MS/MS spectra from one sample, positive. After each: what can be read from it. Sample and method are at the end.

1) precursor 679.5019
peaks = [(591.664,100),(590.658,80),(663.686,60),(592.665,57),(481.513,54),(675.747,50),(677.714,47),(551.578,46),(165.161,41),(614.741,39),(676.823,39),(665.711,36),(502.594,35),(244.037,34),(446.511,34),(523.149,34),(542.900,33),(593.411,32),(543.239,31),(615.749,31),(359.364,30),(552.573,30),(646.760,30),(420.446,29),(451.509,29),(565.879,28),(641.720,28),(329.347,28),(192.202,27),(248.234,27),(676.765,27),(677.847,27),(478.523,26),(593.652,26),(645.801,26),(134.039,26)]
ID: Reads as inorganic or metal-containing ion. Confidence 0.65. tR 12.4 min.

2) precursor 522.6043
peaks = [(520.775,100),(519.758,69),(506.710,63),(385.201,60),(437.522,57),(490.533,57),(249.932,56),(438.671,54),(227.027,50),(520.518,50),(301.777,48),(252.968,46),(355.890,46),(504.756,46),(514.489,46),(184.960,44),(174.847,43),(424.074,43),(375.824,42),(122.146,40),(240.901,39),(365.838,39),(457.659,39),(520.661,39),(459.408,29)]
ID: Reads as inorganic or metal-containing ion. Confidence 0.65. tR 12.5 min.

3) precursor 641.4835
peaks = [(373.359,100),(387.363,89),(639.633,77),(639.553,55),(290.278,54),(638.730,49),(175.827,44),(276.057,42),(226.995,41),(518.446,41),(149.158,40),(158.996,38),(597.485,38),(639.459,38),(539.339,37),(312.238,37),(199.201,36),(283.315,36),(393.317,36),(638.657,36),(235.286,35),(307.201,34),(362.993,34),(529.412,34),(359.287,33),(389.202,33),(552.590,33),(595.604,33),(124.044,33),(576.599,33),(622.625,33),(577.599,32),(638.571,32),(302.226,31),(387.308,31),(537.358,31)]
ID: Tentative composition C40H65O6+. A better scan would help confirm this. tR 11.9 min.

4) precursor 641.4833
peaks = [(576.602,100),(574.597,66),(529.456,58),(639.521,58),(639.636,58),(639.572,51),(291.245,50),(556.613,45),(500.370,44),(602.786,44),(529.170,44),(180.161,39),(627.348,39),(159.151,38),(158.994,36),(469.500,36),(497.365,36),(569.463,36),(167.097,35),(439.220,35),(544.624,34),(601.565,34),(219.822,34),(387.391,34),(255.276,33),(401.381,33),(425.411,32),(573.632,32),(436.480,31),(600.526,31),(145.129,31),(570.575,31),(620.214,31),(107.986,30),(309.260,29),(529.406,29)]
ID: Tentative composition C40H65O6+. A better scan would help confirm this. tR 11.9 min.

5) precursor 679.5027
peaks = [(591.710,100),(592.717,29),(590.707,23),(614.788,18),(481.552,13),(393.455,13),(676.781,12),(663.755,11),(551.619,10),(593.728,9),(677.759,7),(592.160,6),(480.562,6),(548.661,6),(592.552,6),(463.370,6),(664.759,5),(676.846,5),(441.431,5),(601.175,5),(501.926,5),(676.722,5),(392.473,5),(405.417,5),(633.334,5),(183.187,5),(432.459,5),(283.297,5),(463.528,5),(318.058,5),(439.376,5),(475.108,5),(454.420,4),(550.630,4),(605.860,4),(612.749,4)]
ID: Reads as inorganic or metal-containing ion. Confidence 0.65. tR 12.4 min.

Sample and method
Source: Cyanobacteria
Acquired on: maXis
Sample metadata: method: maXis instrument
Study: Cyanobacterial collection Plate31
Accession: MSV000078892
